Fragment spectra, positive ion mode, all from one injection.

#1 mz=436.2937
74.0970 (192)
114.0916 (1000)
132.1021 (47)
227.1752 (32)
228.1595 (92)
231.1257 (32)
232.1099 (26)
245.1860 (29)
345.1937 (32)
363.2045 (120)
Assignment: Low-mass fragments fit 114.0916 C6H12NO+, 74.0970 C4H12N+. Eluted at 5.2 min.

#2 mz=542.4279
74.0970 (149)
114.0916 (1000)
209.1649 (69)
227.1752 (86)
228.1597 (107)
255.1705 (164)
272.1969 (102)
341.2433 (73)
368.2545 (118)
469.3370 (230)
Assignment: Low-mass fragments fit 114.0916 C6H12NO+, 74.0970 C4H12N+. Eluted at 5.4 min.

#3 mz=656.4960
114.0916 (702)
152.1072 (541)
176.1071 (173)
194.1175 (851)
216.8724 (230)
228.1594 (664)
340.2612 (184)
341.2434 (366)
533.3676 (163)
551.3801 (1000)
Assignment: Low-mass fragments fit 152.1072 C9H14NO+, 114.0916 C6H12NO+. Eluted at 5.2 min.

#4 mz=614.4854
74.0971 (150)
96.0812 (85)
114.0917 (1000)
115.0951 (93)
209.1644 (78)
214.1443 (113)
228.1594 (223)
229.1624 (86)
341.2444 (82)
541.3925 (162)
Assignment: Low-mass fragments fit 114.0917 C6H12NO+, 96.0812 C6H10N+. Eluted at 5.2 min.

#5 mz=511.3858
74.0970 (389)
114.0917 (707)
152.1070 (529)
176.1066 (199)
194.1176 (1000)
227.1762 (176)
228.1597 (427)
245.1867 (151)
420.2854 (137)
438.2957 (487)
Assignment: Candidate ion formulas, none certain: C27H51N4O5+ 0.10. Low-mass fragments fit 152.1070 C9H14NO+, 114.0917 C6H12NO+, 74.0970 C4H12N+. Eluted at 5.3 min.

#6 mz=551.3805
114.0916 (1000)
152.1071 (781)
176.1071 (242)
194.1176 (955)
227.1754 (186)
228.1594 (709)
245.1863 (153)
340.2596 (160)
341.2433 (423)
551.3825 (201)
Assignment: Candidate ion formulas, none certain: C29H51N4O6+ 0.54. Top candidate: [M+H]+ of C29H50N4O6. Under C29H51N4O6+: main product ions: 341.2433 C18H33N2O4+, 340.2596 C18H34N3O3+, 245.1863 C12H25N2O3+, 228.1594 C12H22NO3+, 227.1754 C12H23N2O2+, 194.1176 C11H16NO2+, 176.1071 C11H14NO+, 152.1071 C9H14NO+, 114.0916 C6H12NO+. Eluted at 5.2 min.

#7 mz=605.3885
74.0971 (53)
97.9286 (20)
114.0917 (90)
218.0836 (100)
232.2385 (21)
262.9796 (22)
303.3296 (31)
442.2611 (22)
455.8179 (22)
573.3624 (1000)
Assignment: Low-mass fragments fit 114.0917 C6H12NO+, 74.0971 C4H12N+. Eluted at 5.2 min.

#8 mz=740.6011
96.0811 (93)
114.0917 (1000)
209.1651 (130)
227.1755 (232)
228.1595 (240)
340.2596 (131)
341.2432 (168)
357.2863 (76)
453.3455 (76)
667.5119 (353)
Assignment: Low-mass fragments fit 114.0917 C6H12NO+, 96.0811 C6H10N+. Eluted at 5.2 min.

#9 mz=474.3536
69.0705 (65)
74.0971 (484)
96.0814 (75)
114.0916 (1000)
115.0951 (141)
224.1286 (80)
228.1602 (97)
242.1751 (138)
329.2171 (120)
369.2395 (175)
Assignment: Candidate ion formulas, none certain: C24H48N3O6+ 0.32. Low-mass fragments fit 114.0916 C6H12NO+, 96.0814 C6H10N+, 74.0971 C4H12N+, 69.0705 C5H9+. Eluted at 5.2 min.

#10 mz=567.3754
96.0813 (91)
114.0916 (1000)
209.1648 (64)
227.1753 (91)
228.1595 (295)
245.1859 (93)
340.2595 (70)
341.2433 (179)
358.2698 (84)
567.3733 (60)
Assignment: Tentative composition C29H51N4O7+. Eluted at 5.2 min.
Fragment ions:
- m/z 96.0813 C6H10N+
- m/z 114.0916 C6H12NO+
- m/z 209.1648 C12H21N2O+
- m/z 227.1753 C12H23N2O2+
- m/z 228.1595 C12H22NO3+
- m/z 245.1859 C12H25N2O3+
- m/z 340.2595 C18H34N3O3+
- m/z 567.3733 C29H51N4O7+ (precursor)
Candidates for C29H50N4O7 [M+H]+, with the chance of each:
- CC1CC(=O)N(CCCCCC(=O)NCCCCCC(=O)NCCCCCC(=O)NCCCCCC(=O)O)C1=O (in silico): 14%
- not listed: 86%

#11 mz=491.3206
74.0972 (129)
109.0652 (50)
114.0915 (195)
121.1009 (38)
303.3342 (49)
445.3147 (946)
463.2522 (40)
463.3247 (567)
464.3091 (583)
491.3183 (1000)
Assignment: Low-mass fragments fit 114.0915 C6H12NO+, 109.0652 C7H9O+. Eluted at 5.4 min.

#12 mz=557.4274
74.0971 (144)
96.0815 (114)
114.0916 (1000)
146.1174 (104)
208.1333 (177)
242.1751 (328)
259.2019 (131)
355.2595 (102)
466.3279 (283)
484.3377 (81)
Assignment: Candidate ion formulas, none certain: C29H57N4O6+ 0.13. Low-mass fragments fit 114.0916 C6H12NO+, 96.0815 C6H10N+, 74.0971 C4H12N+. Eluted at 5.2 min.

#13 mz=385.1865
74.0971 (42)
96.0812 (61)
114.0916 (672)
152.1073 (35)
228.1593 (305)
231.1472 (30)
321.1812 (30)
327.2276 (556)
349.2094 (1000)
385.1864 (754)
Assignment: Tentative composition C17H31ClN2NaO4+. Eluted at 5.2 min.

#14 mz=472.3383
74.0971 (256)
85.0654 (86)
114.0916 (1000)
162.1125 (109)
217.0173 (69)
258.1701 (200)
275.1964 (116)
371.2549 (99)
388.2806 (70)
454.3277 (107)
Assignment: Likely formula C24H45N3O6 ([M+H]+, ion C24H46N3O6+). A better scan would help confirm this. Eluted at 5.2 min.
Fragment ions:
- m/z 74.0971 C4H12N+
- m/z 85.0654 C5H9O+
- m/z 114.0916 C6H12NO+
- m/z 162.1125 C7H16NO3+
- m/z 258.1701 C13H24NO4+
- m/z 275.1964 C13H27N2O4+ (loss of C11H19NO2)
- m/z 371.2549 C19H35N2O5+ (loss of C5H11NO)
- m/z 388.2806 C19H38N3O5+ (loss of C5H8O)
- m/z 454.3277 C24H44N3O5+ (loss of H2O)

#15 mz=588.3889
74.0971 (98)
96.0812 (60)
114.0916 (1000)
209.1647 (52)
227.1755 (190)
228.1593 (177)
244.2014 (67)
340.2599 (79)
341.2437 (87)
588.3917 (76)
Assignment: Low-mass fragments fit 114.0916 C6H12NO+, 96.0812 C6H10N+. Eluted at 5.2 min.

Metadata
Source given for the study: environmental samples
Acquired on: Q Exactive HF
Preparation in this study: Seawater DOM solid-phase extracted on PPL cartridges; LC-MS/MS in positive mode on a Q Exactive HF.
Setting: incubation experiment E1
Method: LC-MS/MS positive mode, Q Exactive HF
Material: seawater dissolved organic matter
Extract: PPL solid-phase extraction
Title: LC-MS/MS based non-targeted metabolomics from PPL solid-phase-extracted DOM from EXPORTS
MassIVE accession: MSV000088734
